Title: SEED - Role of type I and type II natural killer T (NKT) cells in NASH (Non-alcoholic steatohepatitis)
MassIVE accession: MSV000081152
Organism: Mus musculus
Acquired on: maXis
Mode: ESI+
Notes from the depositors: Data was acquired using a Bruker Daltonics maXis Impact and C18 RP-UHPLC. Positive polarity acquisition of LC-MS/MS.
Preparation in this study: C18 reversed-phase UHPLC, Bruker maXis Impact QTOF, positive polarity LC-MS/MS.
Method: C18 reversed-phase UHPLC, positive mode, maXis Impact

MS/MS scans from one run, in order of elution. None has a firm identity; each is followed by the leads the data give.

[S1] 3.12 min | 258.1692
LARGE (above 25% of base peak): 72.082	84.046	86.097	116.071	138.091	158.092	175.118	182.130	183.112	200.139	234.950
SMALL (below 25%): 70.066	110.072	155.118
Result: Small ions: 116.071 C5H10NO2+, 86.097 C5H12N+. Often a marker: 86.097 (leucine or isoleucine immonium); isomers are possible.

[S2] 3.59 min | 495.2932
LARGE (above 25% of base peak): 466.271 [C27H36N3O4+]	495.298 [C28H39N4O4+ (precursor)]
SMALL (below 25%): 86.098	112.112 [C7H14N+]	129.138	136.076 [C8H10NO+]	155.117	225.090 [C15H13O2+]	350.177 [C22H24NO3+]	421.212 [C25H29N2O4+]	452.258	467.274	478.270 [C28H36N3O4+]	479.276
Result: C28H39N4O4+; most likely C28H38N4O4 as [M+H]+. No structure assigned. Likely class: Macrolactams. (p = 0.73).
Chance of each structure for C28H38N4O4 [M+H]+: O=C1CC2NCCCNCCCCN(CCCN1)C(=O)CCc1ccc(O)c(c1)Oc1ccc2cc1 (in silico) (0.17); not listed (0.83)

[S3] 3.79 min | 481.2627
LARGE (above 25% of base peak): 481.261 [C21H38N4NaO7+ (precursor)]
SMALL (below 25%): 70.066 [C4H8N+]	84.043	84.083	86.096 [C5H12N+]	110.072 [C5H8N3+]	120.081 [C8H10N+]	136.075 [C8H10NO+]	147.112 [C6H15N2O2+]	156.079 [C9H11NNa+]	159.087 [C5H11N4O2+]	169.135 [C9H17N2O+]	187.146	201.121 [C7H18N2NaO3+]
Result: Ion formula probably C21H38N4NaO7+. Another ion of the same compound would help confirm this. (p = 0.72)

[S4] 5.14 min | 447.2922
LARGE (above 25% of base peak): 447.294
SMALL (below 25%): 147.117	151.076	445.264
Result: Ion formula probably C27H43O3S+.
